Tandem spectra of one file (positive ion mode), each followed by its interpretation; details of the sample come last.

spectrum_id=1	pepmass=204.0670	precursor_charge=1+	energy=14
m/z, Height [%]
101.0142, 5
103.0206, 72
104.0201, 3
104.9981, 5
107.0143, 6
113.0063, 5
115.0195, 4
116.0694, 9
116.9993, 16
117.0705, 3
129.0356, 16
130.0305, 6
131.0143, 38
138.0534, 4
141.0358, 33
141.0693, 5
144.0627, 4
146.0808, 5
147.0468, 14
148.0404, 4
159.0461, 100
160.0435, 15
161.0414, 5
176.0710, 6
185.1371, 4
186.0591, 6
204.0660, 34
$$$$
Neutral losses: CH3NO to 159.0461, C2H5NO2 to 129.0356. Small ions: 116.0694 C5H10NO2+. No confident formula. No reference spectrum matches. RT = 967 s

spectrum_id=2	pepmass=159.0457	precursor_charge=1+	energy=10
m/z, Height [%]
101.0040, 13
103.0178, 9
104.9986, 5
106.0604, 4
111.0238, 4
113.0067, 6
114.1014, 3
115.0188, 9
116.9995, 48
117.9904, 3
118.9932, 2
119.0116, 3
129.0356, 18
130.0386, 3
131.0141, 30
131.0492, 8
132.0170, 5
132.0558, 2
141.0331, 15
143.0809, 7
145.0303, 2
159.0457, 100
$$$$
Neutral losses: C2H4 to 131.0141, CH2O to 129.0356, C3H6 to 116.9995. No confident formula. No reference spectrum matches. RT = 970 s

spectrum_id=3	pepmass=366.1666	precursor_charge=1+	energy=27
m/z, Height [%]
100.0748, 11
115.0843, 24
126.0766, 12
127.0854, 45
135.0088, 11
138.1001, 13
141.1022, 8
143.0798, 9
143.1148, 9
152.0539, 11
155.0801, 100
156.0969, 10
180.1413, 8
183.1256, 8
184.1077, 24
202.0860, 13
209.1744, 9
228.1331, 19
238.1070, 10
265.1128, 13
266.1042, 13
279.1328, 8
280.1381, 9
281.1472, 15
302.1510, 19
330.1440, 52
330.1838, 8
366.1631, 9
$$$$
Neutral losses: 2 H2O to 330.1440, CH2O2 + H2O to 302.1510. Small ions: 155.0801 C7H11N2O2+, 143.0798 C6H11N2O2+, 127.0854 C6H11N2O+, 100.0748 C5H10NO+. No confident formula. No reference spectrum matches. RT = 971 s

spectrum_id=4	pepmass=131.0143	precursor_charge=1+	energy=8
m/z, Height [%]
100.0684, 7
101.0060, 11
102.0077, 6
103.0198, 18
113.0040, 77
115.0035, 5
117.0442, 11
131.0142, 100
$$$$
Neutral losses: H2O to 113.0040, CO to 103.0198. No confident formula. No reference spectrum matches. RT = 971 s

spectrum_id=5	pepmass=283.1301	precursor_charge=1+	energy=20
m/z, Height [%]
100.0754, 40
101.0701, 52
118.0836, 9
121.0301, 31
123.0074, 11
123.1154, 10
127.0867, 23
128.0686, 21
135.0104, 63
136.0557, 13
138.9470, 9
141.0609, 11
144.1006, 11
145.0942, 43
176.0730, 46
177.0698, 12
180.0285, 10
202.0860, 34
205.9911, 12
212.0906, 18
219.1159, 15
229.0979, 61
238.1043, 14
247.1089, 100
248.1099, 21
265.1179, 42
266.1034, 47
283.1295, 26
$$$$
Neutral losses: NH3 to 266.1034, H2O to 265.1179, 2 H2O to 247.1089, 3 H2O to 229.0979. Small ions: 144.1006 C7H14NO2+, 123.1154 C9H15+, 101.0701 C4H9N2O+. No confident formula. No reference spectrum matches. RT = 974 s

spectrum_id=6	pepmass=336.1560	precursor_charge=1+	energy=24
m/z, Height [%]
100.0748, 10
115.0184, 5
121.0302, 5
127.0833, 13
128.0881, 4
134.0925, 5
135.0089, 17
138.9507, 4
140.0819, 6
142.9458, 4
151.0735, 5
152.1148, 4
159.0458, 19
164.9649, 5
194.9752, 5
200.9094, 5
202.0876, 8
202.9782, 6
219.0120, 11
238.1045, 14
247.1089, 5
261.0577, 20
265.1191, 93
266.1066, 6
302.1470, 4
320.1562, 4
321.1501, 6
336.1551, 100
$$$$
Tentative formulas, best first: C21H22NO3+ 0.74. The first would be C21H21NO3 as [M+H]+. Assuming C21H22NO3+: peaks explained: 265.1191 C18H17O2+, 247.1089 C18H15O+, 151.0735 C9H11O2+, 100.0748 C5H10NO+. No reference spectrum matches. RT = 974 s

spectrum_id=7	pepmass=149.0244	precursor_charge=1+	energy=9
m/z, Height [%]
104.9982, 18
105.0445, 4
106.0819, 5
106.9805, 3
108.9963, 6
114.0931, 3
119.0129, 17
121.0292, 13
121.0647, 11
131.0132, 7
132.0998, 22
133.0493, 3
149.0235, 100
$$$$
Neutral losses: H2O to 131.0132, CO to 121.0292, CH2O to 119.0129. No confident formula. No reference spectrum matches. RT = 975 s

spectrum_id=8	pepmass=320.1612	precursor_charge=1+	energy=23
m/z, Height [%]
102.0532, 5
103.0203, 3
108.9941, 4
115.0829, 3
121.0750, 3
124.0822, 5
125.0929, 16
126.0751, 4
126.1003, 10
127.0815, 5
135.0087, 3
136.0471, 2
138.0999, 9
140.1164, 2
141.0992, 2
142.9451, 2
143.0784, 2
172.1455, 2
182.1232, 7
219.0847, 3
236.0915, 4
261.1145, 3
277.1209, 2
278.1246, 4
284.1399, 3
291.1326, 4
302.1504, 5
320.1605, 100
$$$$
Ion formula probably C13H26N3O4S+. This spectrum alone may not be enough to confirm it. RT = 975 s

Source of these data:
Source: Homo sapiens
MS platform: Agilent 6550 QTOF
Material: follicular fluid
Method: HILIC positive mode
Sample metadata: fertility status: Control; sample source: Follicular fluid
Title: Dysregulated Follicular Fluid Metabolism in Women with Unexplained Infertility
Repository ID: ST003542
